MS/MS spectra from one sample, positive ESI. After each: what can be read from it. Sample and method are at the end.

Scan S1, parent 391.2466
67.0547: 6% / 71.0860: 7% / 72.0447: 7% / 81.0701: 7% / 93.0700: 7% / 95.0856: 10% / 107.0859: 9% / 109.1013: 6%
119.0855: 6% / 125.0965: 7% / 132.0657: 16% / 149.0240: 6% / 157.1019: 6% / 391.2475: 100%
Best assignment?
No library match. Formula: undetermined. Low-mass fragments fit 132.0657 C5H10NO3+, 107.0859 C8H11+, 95.0856 C7H11+, 81.0701 C6H9+, 71.0860 C5H11+. Elutes at 363 s.

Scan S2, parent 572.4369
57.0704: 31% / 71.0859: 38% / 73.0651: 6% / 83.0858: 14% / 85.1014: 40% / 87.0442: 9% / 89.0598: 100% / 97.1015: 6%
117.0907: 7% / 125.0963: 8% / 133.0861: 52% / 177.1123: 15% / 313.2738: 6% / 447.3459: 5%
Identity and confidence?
Fragments: 177.1123 C8H17O4+, 133.0861 C6H13O3+, 89.0598 C4H9O2+, 85.1014 C6H13+, 71.0859 C5H11+, 57.0704 C4H9+. [M+NH4]+ of C28H58O10; a weak lead is CCCCCCCCCCOCCOCCOCCOCCOCCOCCOCCOCCOCCO or something close to it. Elutes at 364 s.
Chance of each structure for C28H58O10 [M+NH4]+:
- CCCCCCCCCCOCCOCCOCCOCCOCCOCCOCCOCCOCCO (0.52)
- CC(C)CCCCCCCOCCOCCOCCOCCOCCOCCOCCOCCOCCO (0.04)
- something else (0.44)

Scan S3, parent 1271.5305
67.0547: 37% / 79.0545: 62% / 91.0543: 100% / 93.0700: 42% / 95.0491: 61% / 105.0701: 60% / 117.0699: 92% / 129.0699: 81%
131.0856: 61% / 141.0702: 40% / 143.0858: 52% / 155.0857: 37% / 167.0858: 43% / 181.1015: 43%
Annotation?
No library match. Formula: undetermined. Low-mass fragments fit 129.0699 C10H9+, 117.0699 C9H9+, 95.0491 C6H7O+, 91.0543 C7H7+, 79.0545 C6H7+. Elutes at 364 s.

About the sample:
Organism: Homo sapiens
Mass spectrometer: Q Exactive
Preparation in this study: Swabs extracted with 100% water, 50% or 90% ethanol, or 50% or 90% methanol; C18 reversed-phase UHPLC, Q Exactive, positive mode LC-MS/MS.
Method: C18 RP-UHPLC Q Exactive positive
Material: feces
Extract: 90% methanol
Swab type: S2
Study: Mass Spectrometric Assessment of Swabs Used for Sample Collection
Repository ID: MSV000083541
